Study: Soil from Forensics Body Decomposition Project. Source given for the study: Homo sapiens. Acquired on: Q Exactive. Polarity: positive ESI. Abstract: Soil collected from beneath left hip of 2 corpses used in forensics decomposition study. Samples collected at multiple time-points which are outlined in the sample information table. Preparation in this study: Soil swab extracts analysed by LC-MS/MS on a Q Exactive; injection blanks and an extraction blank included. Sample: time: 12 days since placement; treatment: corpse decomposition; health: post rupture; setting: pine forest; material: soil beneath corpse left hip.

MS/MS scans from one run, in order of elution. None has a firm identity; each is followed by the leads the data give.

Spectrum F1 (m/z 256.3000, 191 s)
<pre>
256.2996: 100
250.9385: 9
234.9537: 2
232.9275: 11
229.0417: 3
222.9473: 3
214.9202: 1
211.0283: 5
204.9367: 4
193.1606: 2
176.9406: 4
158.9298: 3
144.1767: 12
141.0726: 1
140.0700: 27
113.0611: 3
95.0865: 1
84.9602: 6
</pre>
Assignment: Tentative composition C17H38N+. The call may need more than this one scan.

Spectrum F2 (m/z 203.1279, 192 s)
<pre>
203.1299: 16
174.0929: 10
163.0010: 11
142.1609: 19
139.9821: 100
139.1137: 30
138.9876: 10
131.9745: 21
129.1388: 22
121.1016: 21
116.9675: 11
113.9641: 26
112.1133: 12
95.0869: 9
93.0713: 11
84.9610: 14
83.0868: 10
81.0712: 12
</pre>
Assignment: Ion formula C10H19O4+; adduct and structure open. Some main peaks are unassigned, so the spectrum may be mixed.

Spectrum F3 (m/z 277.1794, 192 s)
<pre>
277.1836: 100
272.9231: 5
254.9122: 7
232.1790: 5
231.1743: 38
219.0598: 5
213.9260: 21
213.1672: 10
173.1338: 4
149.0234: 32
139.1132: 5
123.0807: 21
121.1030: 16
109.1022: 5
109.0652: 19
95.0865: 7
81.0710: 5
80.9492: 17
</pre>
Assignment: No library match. Formula: undetermined. Precursor loses CH2O2 to 231.1743. Fragments with one fitting formula: 173.1338 C13H17+, 109.1022 C8H13+, 95.0865 C7H11+, 81.0710 C6H9+.

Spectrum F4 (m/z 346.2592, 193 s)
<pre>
346.2587: 100 C18H36NO5+ (precursor)
311.2266: 5
293.2105: 11 C18H29O3+
232.1543: 26 C11H22NO4+
214.1437: 9 C11H20NO3+
211.1326: 20
196.1331: 11
174.1234: 5
173.1171: 44 C9H17O3+
161.1374: 4
160.1332: 46 C8H18NO2+
156.1405: 4
155.1086: 16
142.1226: 16 C8H16NO+
139.1118: 14 C9H15O+
125.0978: 5
109.1015: 9 C8H13+
99.0808: 9 C6H11O+
</pre>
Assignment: C18H36NO5+; most likely C18H35NO5 as [M+H]+. No structure assigned. Confidence 0.87.

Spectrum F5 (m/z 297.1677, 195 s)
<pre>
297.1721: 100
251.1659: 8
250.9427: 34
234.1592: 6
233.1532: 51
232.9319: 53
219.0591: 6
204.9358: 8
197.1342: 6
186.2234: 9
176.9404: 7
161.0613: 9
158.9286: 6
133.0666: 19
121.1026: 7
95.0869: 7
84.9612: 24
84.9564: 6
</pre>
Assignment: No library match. Formula: undetermined. Precursor loses CH2O2 + H2O to 233.1532.

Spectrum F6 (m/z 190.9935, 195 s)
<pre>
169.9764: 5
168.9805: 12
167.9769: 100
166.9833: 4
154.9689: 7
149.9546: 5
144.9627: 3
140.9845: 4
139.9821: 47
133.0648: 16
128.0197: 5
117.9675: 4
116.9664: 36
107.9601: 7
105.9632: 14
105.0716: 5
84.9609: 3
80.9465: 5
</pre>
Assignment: Likely inorganic or metal-containing ion. Confidence 0.80.

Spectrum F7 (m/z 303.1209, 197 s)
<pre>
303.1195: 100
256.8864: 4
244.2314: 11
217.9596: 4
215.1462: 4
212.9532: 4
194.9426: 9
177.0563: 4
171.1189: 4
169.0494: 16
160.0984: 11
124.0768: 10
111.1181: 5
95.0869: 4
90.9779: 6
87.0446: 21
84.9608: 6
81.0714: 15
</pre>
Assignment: Tentative composition C15H20NaO5+. A better scan would help confirm this.

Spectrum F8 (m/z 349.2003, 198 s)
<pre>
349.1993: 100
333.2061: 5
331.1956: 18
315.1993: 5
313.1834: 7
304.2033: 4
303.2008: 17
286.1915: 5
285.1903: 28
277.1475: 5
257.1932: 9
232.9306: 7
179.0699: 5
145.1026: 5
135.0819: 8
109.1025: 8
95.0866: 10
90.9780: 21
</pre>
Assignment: Ion formula C20H29O5+; adduct and structure open. A better scan would help confirm this.

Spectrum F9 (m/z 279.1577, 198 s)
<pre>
279.1611: 75 C16H23O4+ (precursor)
274.9224: 6
256.9109: 17
228.9167: 8
219.0607: 19
218.9317: 6
217.1247: 7
207.1045: 6
200.9209: 9
149.0232: 100 C8H5O3+
135.0820: 24
133.0662: 6
123.0821: 6
107.0868: 18 C8H11+
95.0869: 8
84.9606: 13
82.9461: 9
80.9493: 22
</pre>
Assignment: Tentative composition C16H23O4+. Likely class: Benzene and substituted derivatives. Confidence 0.66.

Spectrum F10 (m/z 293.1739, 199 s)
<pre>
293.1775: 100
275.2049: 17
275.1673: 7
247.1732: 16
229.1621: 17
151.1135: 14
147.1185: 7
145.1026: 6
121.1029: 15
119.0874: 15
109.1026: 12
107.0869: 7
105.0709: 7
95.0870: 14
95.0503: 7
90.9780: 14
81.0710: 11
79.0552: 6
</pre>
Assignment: Ion formula C17H25O4+; adduct and structure open. A better scan would help confirm this.

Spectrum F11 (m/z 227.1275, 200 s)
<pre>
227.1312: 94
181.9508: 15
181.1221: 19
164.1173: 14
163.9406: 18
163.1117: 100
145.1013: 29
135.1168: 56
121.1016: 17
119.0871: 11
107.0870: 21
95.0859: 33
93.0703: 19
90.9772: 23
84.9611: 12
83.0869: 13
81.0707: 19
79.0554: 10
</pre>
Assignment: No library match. Formula candidates: C12H19O4+ (55% of fragment height). The first would be C12H18O4 as [M+H]+. Under C12H19O4+: fragment formulas: 181.1221 C11H17O2+, 163.1117 C11H15O+, 145.1013 C11H13+, 135.1168 C10H15+, 95.0859 C7H11+, 93.0703 C7H9+, 81.0707 C6H9+, 79.0554 C6H7+. Precursor loses CH2O2 to 181.1221, CH2O2 + H2O to 163.1117, C5H8O4 to 95.0859, C6H10O4 to 81.0707.

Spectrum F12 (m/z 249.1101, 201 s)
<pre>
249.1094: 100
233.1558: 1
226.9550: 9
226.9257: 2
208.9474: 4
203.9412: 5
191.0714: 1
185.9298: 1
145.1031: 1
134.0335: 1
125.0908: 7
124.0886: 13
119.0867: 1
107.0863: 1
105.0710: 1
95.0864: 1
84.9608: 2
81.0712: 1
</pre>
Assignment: Ion formula C12H18NaO4+; adduct and structure open. This ion alone may not settle the call.

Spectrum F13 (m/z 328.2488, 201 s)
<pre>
310.2410: 14
293.2153: 17
283.1773: 7
207.1272: 35
202.1443: 53 C10H20NO3+
184.1359: 71
166.1253: 14
165.1160: 17 C10H15NO+•
158.1540: 33 C9H20NO+
144.1405: 20
131.1271: 7
130.1227: 100 C7H16NO+
124.0884: 23
116.1072: 49 C6H14NO+
109.1024: 7 C8H13+
107.0868: 7 C8H11+
95.0860: 28 C7H11+
81.0712: 19
</pre>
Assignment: Tentative composition C18H34NO4+. Confidence 0.86.

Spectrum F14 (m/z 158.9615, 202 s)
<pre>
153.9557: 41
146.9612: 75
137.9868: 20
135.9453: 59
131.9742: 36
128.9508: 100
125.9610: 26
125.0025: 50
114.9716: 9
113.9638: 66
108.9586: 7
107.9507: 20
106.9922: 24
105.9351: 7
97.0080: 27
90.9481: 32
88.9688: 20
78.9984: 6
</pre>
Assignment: Likely inorganic or metal-containing ion. Confidence 0.80.

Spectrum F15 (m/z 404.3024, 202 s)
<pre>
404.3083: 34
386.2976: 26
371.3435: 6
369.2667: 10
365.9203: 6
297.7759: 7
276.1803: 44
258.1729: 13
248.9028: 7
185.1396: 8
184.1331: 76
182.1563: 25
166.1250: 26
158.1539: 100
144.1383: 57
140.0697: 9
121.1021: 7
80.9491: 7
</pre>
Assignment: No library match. Formula candidates: C21H42NO6+ (46% of fragment height).

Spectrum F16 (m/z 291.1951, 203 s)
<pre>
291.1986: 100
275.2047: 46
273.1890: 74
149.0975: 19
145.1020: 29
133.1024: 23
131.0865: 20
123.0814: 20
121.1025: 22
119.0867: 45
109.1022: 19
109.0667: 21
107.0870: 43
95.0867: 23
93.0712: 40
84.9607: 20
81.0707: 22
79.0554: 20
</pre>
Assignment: Ion formula C18H27O3+; adduct and structure open.

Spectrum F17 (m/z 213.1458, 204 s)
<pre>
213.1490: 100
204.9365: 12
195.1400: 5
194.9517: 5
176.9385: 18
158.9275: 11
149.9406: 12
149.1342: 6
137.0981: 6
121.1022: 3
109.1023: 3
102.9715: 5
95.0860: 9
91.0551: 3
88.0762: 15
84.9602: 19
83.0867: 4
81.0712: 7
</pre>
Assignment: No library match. Formula: undetermined.

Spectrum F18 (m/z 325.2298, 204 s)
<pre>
325.2280: 48 C21H29N2O+ (precursor)
307.1930: 3
291.2000: 7
289.1851: 5
273.1887: 4
234.1717: 7
233.1649: 46 C14H21N2O+
151.0886: 5
135.0819: 2
125.0972: 2
123.0815: 2
95.0871: 5
92.0590: 5
91.0547: 67 C7H7+ benzyl/tropylium
87.1012: 6
86.0969: 100 C5H12N+
84.0821: 15
81.0712: 5
</pre>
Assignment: Likely Denatonium, CC[N+](CC)(CC(=O)Nc1c(C)cccc1C)Cc1ccccc1 (C21H29N2O, [M]+). Likely class: Carboxylic acids and derivatives. Confidence 0.87.
Structure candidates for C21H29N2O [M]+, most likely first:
  Denatonium, CC[N+](CC)(CC(=O)Nc1c(C)cccc1C)Cc1ccccc1 (87%)
  something else (13%)

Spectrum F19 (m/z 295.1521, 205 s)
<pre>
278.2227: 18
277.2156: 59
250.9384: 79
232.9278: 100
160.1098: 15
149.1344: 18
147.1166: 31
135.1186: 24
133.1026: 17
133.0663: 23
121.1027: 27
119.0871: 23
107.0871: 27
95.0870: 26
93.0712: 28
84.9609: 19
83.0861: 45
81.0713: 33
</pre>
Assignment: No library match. Formula: undetermined. Fragments with one fitting formula: 147.1166 C11H15+, 83.0861 C6H11+.

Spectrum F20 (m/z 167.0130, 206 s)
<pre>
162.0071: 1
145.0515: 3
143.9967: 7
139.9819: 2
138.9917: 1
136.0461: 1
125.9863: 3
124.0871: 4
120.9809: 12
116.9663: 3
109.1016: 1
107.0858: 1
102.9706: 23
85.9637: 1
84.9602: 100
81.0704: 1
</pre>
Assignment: Likely inorganic or metal-containing ion. Confidence 0.80.

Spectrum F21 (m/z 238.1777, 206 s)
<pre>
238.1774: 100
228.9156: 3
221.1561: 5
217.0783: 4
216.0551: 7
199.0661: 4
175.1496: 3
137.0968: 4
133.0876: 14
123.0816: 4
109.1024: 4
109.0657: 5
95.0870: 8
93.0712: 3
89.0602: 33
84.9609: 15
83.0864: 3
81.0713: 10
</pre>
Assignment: Ion formula C12H25NNaO2+; adduct and structure open. This ion alone may not settle the call.

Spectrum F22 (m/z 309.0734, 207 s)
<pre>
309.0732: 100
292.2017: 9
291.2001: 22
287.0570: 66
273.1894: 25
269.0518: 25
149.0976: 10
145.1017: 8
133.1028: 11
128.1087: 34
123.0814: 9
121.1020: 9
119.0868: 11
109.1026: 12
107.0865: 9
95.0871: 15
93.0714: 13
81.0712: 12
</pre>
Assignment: Tentative composition C16H14NaO5+. A better scan would help confirm this.

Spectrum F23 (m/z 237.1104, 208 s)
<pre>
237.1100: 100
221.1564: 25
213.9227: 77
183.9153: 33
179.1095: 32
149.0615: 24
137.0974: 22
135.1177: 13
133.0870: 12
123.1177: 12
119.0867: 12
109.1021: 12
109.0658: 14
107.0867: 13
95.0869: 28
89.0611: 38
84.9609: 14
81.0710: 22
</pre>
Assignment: Tentative composition C11H18NaO4+. The call may need more than this one scan.

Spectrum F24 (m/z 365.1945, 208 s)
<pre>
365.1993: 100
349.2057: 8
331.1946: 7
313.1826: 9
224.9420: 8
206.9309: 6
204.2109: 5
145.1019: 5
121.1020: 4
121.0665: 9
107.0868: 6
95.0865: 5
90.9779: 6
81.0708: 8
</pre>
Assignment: Ion formula C20H29O6+; adduct and structure open. A better scan would help confirm this.

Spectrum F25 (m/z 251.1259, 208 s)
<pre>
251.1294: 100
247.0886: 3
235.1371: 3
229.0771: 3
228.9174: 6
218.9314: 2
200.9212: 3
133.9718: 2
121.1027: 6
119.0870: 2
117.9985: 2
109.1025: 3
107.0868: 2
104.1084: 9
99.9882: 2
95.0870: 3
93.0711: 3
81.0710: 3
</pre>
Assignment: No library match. Formula: undetermined. Fragments with one fitting formula: 107.0868 C8H11+, 93.0711 C7H9+, 81.0710 C6H9+.
